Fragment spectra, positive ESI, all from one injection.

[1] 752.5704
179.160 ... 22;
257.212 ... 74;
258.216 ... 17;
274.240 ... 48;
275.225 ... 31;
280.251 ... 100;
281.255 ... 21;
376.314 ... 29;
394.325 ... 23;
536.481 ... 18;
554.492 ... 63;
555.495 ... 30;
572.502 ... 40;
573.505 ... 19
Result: Tentative composition C43H78NO9+. This ion alone may not settle the call. Eluted at 9.3 min.

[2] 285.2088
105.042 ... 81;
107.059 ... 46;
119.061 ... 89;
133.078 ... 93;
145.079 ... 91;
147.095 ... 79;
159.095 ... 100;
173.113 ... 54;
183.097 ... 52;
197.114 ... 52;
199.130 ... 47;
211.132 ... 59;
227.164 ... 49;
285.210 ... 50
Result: Low-mass fragments fit 119.061 C7H7N2+. Eluted at 9.9 min.

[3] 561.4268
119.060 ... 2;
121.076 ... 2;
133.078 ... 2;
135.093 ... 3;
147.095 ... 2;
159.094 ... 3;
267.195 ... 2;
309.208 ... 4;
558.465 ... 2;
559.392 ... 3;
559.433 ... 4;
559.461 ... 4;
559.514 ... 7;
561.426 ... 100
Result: Low-mass fragments fit 119.060 C7H7N2+. Eluted at 10.3 min.

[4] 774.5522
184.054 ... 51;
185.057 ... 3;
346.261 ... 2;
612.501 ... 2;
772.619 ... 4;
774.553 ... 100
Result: Tentative composition C43H77NNaO9+. A better scan would help confirm this. Eluted at 9.4 min.

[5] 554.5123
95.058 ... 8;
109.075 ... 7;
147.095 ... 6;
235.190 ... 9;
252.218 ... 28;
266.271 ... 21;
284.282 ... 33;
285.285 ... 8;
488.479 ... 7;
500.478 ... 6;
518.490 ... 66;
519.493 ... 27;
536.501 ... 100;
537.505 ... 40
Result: Losses from the precursor: H2O to 536.501, 2 H2O to 518.490. Eluted at 10.2 min.

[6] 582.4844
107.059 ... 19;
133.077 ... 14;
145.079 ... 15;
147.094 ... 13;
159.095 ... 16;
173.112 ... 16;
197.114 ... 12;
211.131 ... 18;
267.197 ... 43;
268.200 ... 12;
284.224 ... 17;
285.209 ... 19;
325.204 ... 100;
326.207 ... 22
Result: Unassigned. Eluted at 9.9 min.

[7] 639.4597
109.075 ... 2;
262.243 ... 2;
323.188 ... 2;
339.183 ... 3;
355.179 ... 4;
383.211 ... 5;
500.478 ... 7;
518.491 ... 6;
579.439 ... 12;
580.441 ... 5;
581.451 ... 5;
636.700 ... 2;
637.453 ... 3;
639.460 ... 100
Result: Tentative composition C38H64NaO6+. Eluted at 10.0 min.

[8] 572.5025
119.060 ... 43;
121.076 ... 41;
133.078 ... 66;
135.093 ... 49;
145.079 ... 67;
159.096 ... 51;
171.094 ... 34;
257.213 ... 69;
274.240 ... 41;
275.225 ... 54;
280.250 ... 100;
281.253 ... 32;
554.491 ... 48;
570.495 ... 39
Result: Losses from the precursor: H2O to 554.491. Low-mass fragments fit 119.060 C7H7N2+. Eluted at 10.1 min.

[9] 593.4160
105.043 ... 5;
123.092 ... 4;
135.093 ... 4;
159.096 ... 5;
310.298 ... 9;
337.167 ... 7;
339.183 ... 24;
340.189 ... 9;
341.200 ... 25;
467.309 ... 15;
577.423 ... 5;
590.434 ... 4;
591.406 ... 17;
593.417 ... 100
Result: Low-mass fragments fit 123.092 C7H11N2+. Eluted at 9.5 min.

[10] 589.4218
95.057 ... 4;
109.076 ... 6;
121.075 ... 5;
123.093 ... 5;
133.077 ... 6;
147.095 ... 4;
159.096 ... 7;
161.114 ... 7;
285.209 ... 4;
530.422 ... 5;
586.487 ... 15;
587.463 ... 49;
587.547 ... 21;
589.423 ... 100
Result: Low-mass fragments fit 109.076 C6H9N2+. Eluted at 10.4 min.

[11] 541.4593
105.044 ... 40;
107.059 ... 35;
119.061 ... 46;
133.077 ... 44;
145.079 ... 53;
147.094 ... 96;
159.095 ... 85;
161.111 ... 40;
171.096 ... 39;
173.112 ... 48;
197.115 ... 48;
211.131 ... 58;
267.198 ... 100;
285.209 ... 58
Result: Low-mass fragments fit 119.061 C7H7N2+. Eluted at 10.1 min.

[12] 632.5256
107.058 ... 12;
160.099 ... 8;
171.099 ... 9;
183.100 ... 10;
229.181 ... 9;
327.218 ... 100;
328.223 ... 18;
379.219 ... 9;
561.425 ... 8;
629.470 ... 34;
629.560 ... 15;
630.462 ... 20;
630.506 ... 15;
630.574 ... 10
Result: No confident match or formula. Eluted at 10.4 min.

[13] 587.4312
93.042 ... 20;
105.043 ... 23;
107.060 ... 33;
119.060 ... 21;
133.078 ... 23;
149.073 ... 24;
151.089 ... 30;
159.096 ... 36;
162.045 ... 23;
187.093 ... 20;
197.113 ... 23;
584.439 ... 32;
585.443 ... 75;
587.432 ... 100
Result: Low-mass fragments fit 107.060 C6H7N2+. Eluted at 9.4 min.

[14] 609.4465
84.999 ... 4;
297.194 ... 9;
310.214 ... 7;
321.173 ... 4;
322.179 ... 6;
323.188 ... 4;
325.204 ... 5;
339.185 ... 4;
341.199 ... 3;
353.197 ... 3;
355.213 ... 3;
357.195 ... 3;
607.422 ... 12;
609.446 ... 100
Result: Unknown. Eluted at 9.6 min.

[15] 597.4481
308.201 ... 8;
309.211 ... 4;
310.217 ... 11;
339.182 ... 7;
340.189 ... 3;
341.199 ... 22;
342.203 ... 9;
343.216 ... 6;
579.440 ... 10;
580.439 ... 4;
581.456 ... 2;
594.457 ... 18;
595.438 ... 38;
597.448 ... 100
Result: Unknown. Eluted at 10.0 min.

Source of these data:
Organism: Sarcophyton glaucum
MS platform: maXis
Sample metadata: strain: S. glaucum clade D; method: C18 reverse phase, ESI positive, maXis; setting: Turtle Cove; latitude and longitude as deposited: 7.08 N, 134.26 E; material: soft coral crude extract; extract: dichloromethane-methanol (1:1)
Dataset: Sarcophyton coral samples from Palau
